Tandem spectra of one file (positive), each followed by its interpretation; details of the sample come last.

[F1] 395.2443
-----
395.243	100 = C22H35O6+ (precursor)
355.188	8
335.221	8 = C20H31O4+ (loss of C2H4O2)
333.207	6 = C20H29O4+ (loss of C2H6O2)
331.228	5 = C21H31O3+ (loss of CH2O2 + H2O)
316.199	14
315.195	45 = C20H27O3+ (loss of C2H8O3)
303.231	5 = C20H31O2+ (loss of C2H4O4)
273.184	5 = C18H25O2+
269.190	13 = C19H25O+
255.175	5
195.099	13
167.107	12 = C10H15O2+
159.117	5 = C12H15+
149.096	18 = C10H13O+
147.117	6 = C11H15+
145.101	7 = C11H13+
137.096	5 = C9H13O+
135.117	5 = C10H15+
133.101	8
131.086	6 = C10H11+
125.096	6 = C8H13O+
121.101	10
109.101	9 = C8H13+
107.086	18 = C8H11+
95.086	9 = C7H11+
93.070	8 = C7H9+
81.070	8 = C6H9+
-----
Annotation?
Best ion formula, uncertain: C22H35O6+. Estimated probability 0.63. tR 4.6 min.

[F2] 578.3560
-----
543.316	20 = C28H47O10+ (loss of H2O + NH3)
525.305	22 = C28H45O9+ (loss of 2 H2O + NH3)
415.233	17 = C21H35O8+
401.218	28 = C20H33O8+
387.238	32 = C20H35O7+
373.223	42 = C19H33O7+
369.228	19 = C20H33O6+
355.212	31 = C19H31O6+
245.138	35 = C12H21O5+
231.122	18 = C11H19O5+
227.128	100 = C12H19O4+
213.112	55 = C11H17O4+
189.112	87 = C9H17O4+
175.097	52 = C8H15O4+
171.102	24 = C9H15O3+
157.086	21 = C8H13O3+
153.091	16 = C9H13O2+
143.107	16 = C8H15O2+
129.091	18 = C7H13O2+
125.096	99 = C8H13O+
111.080	33 = C7H11O+
107.086	27 = C8H11+
97.101	61 = C7H13+
93.070	17 = C7H9+
83.086	70 = C6H11+
81.070	21 = C6H9+
67.055	19 = C5H7+
55.055	27 = C4H7+
-----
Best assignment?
Best ion formula, uncertain: C28H52NO11+. tR 4.6 min.

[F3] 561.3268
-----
387.240	18 = C20H35O7+
373.226	22
369.229	21 = C20H33O6+
355.213	21 = C19H31O6+
245.137	29 = C12H21O5+
227.128	91 = C12H19O4+
215.128	18 = C11H19O4+
213.112	62 = C11H17O4+
189.112	85 = C9H17O4+
175.097	49 = C8H15O4+
171.102	21 = C9H15O3+
157.086	20 = C8H13O3+
153.091	22 = C9H13O2+
151.112	22 = C10H15O+
133.101	20
125.096	100 = C8H13O+
111.081	39 = C7H11O+
109.101	34 = C8H13+
107.086	38 = C8H11+
97.101	64 = C7H13+
95.086	46 = C7H11+
93.070	28 = C7H9+
83.086	72 = C6H11+
81.070	35 = C6H9+
79.054	24 = C6H7+
69.070	21 = C5H9+
67.055	32 = C5H7+
55.055	31 = C4H7+
-----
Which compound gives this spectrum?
Best ion formula, uncertain: C28H49O11+. tR 4.6 min.

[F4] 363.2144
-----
363.214	45 = C19H32NaO5+ (precursor)
347.185	18 = C18H28NaO5+ (loss of CH4)
329.174	12
301.215	12 = C18H30NaO2+ (loss of CH2O3)
301.179	11
283.169	10
211.094	100 = C9H16NaO4+
151.112	28 = C10H15O+
139.112	17 = C9H15O+
133.101	18
125.096	15 = C8H13O+
121.101	14
119.086	12 = C9H11+
111.080	10 = C7H11O+
109.101	19 = C8H13+
107.086	21 = C8H11+
105.070	11 = C8H9+
95.086	31 = C7H11+
95.049	10 = C6H7O+
93.070	18 = C7H9+
85.065	18 = C5H9O+
83.086	20 = C6H11+
81.070	28 = C6H9+
71.086	11 = C5H11+
69.070	18 = C5H9+
67.055	25 = C5H7+
57.070	11 = C4H9+
55.055	13 = C4H7+
-----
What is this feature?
Best ion formula, uncertain: C19H32NaO5+. Another ion of the same compound would help confirm this. Estimated probability 0.76. tR 4.6 min.

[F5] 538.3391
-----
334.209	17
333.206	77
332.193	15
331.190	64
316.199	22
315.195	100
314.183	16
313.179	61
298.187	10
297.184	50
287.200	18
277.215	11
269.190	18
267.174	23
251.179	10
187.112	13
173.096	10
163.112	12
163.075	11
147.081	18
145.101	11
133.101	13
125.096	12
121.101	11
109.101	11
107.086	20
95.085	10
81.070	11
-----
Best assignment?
By mass alone: 145.101 C11H13+, 109.101 C8H13+, 107.086 C8H11+, 95.085 C7H11+, 81.070 C6H9+. Formula: undetermined. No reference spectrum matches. tR 4.6 min.

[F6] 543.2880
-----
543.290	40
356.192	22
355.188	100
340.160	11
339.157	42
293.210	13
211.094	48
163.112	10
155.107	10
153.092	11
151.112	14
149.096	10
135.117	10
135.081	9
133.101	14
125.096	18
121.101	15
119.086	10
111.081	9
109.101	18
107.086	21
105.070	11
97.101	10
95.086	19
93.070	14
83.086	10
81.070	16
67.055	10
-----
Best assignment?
By mass alone: 135.117 C10H15+, 119.086 C9H11+, 109.101 C8H13+, 107.086 C8H11+, 105.070 C8H9+, 97.101 C7H13+, 95.086 C7H11+, 93.070 C7H9+, 83.086 C6H11+, 81.070 C6H9+, 67.055 C5H7+. Formula: undetermined. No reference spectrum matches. tR 4.6 min.

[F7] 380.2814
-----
380.282	6 = C22H38NO4+ (precursor)
335.220	10 = C20H31O4+ (loss of C2H7N)
317.211	24 = C20H29O3+ (loss of C2H9NO)
289.215	11 = C19H29O2+ (loss of C3H9NO2)
272.209	25
271.205	100 = C19H27O+
253.195	12 = C19H25+
244.214	10
243.211	38 = C18H27+
201.163	6 = C15H21+
187.148	9 = C14H19+
173.132	6 = C13H17+
161.132	7 = C12H17+
159.117	8 = C12H15+
149.096	8 = C10H13O+
147.117	12 = C11H15+
145.101	8 = C11H13+
135.117	8 = C10H15+
133.101	8
121.101	10
119.085	8 = C9H11+
111.080	8 = C7H11O+
109.101	12 = C8H13+
107.086	13 = C8H11+
95.086	13 = C7H11+
93.070	9 = C7H9+
81.070	10 = C6H9+
67.055	7 = C5H7+
-----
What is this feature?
Best ion formula, uncertain: C22H38NO4+. This scan alone may not settle the call. Estimated probability 0.75. tR 4.6 min.

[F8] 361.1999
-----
361.199	39 = C19H30NaO5+ (precursor)
344.193	29
343.190	96 = C19H28NaO4+ (loss of H2O)
327.217	25
283.169	24
201.091	100
189.112	99 = C9H17O4+
171.102	22 = C9H15O3+
155.107	24 = C9H15O2+
139.112	30 = C9H15O+
137.096	18 = C9H13O+
133.101	20
125.096	63 = C8H13O+
121.101	24
111.081	18 = C7H11O+
109.101	30 = C8H13+
107.086	27 = C8H11+
97.101	36 = C7H13+
97.065	20 = C6H9O+
95.086	46 = C7H11+
93.070	31 = C7H9+
91.054	20 = C7H7+
83.086	38 = C6H11+
81.070	39 = C6H9+
71.086	18 = C5H11+
69.070	21 = C5H9+
67.055	33 = C5H7+
55.055	20 = C4H7+
-----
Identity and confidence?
Best ion formula, uncertain: C19H30NaO5+. Another ion of the same compound would help confirm this. Estimated probability 0.81. tR 4.7 min.

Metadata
Sample origin: Mus musculus
Instrument: Q Exactive
Preparation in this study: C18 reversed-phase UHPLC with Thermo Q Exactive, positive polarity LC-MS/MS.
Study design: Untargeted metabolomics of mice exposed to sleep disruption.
Treatment: sleep disruption (group not specified)
Method: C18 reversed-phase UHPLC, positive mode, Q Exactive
Strain: C57BL/6N
Study: ONR MouseStudy
Tags: Sleep disruption
